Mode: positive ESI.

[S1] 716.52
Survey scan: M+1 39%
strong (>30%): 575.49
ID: Tentative composition C39H75NO8P+. This scan alone may not settle the call. Observed at 5914 s. Collision energy 35.

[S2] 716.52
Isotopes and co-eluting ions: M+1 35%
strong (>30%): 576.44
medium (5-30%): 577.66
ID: Ion C39H75NO8P+, likely [M+H]+ of C39H74NO8P; structure open. This scan alone may not settle the call. Estimated probability 0.71. Observed at 5916 s. Collision energy 35.

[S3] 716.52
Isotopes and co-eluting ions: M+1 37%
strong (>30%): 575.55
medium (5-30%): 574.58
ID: Tentative composition C39H75NO8P+. This scan alone may not settle the call. Observed at 5912 s. Collision energy 35.

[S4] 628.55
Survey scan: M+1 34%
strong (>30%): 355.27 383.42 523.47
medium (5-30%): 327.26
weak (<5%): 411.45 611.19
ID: Tentative composition C37H74NO6+. Estimated probability 0.55. Observed at 5847 s. Collision energy 35.

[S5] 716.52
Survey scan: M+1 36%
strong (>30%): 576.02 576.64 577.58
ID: Tentative composition C39H75NO8P+. This scan alone may not settle the call. Observed at 5893 s. Collision energy 35.

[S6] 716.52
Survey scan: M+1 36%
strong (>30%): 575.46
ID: Tentative composition C39H75NO8P+. This scan alone may not settle the call. Estimated probability 0.70. Observed at 5865 s. Collision energy 35.

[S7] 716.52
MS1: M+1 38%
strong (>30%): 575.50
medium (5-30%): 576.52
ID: Tentative composition C39H75NO8P+. This scan alone may not settle the call. Estimated probability 0.70. Observed at 5898 s. Collision energy 35.

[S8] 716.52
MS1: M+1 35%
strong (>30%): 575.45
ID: Tentative composition C39H75NO8P+. This scan alone may not settle the call. Estimated probability 0.70. Observed at 5863 s. Collision energy 35.

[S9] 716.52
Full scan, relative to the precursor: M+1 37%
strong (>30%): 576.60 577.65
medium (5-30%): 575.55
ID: Tentative composition C39H75NO8P+. This scan alone may not settle the call. Observed at 5892 s. Collision energy 35.

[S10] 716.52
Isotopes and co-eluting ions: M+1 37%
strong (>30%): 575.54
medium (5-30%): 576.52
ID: Tentative composition C39H75NO8P+. This scan alone may not settle the call. Estimated probability 0.70. Observed at 5870 s. Collision energy 35.

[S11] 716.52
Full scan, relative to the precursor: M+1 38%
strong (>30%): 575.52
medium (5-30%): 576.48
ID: Tentative composition C39H75NO8P+. This scan alone may not settle the call. Estimated probability 0.70. Observed at 5871 s. Collision energy 35.

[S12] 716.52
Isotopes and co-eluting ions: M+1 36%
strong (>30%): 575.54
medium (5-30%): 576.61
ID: Tentative composition C39H75NO8P+. This scan alone may not settle the call. Estimated probability 0.70. Observed at 5895 s. Collision energy 35.

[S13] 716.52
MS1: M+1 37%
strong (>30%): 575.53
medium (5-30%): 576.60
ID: Tentative composition C39H75NO8P+. This scan alone may not settle the call. Estimated probability 0.70. Observed at 5873 s. Collision energy 35.

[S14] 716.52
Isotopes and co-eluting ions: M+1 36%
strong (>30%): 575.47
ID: Tentative composition C39H75NO8P+. This scan alone may not settle the call. Estimated probability 0.70. Observed at 5888 s. Collision energy 35.

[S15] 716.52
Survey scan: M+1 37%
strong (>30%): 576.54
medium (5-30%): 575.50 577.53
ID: Tentative composition C39H75NO8P+. Observed at 5867 s. Collision energy 35.

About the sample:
Listed for the study as a whole: food metagenome, blank sample
Mass spectrometer: LTQ-FT (Thermo Fisher Scientific)
Sample: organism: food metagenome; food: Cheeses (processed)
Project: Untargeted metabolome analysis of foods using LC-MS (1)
